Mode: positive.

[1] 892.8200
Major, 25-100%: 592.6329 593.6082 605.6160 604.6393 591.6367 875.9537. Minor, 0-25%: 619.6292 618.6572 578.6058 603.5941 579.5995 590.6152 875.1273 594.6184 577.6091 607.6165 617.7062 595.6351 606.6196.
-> Tentative composition C56H108NO6+. What was isolated is the M+2 isotope of that ion. Observed at 28.5 min.

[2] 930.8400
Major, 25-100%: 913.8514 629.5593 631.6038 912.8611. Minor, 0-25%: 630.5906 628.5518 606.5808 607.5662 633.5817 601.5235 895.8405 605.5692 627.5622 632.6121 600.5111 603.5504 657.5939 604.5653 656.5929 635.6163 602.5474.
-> Ion formula C59H110NO6+; adduct and structure open. What was isolated is the M+2 isotope of that ion. Observed at 28.5 min.

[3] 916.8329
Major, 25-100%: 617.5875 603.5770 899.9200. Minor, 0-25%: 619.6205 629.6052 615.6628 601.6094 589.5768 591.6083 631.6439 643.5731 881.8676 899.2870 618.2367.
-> Tentative composition C58H110NO6+. Observed at 28.5 min.
Assigned peaks: 591.6083 C40H79O2+ | 617.5875 C41H77O3+ | 629.6052 C39H81O5+

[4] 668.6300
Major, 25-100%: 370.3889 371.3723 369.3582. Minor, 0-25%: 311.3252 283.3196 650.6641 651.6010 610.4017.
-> Tentative composition C45H82NO2+. A better scan would help confirm this. Observed at 28.5 min.

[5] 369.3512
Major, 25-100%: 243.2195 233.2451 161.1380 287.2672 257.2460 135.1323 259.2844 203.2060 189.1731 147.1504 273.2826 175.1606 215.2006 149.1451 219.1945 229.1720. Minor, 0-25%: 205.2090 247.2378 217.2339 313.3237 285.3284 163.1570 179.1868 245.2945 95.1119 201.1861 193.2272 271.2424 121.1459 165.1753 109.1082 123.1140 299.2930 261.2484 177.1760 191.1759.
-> Ion formula C27H45+; adduct and structure open. A better scan would help confirm this. Some main peaks are unassigned, so the spectrum may be mixed. Observed at 28.6 min.

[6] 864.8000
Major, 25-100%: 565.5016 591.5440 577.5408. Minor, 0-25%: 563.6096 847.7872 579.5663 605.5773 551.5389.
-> Tentative composition C54H106NO6+. Observed at 28.6 min.

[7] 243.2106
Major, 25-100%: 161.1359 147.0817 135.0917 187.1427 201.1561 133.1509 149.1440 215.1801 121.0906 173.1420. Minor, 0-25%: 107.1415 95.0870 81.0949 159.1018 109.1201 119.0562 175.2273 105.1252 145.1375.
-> Ion formula C18H27+; adduct and structure open. A better scan would help confirm this. Some main peaks are unassigned, so the spectrum may be mixed. Observed at 28.6 min.

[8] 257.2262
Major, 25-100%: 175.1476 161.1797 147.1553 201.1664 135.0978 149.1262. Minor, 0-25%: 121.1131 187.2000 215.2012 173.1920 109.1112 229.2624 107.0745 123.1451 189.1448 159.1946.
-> Ion formula C19H29+; adduct and structure open. A better scan would help confirm this. Some main peaks are unassigned, so the spectrum may be mixed. Observed at 28.6 min.

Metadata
Sample origin: Homo sapiens
Instrument: LTQ Velos ETD
Method: LC-MS/MS lipidomics positive mode
Material: blood plasma
Clinical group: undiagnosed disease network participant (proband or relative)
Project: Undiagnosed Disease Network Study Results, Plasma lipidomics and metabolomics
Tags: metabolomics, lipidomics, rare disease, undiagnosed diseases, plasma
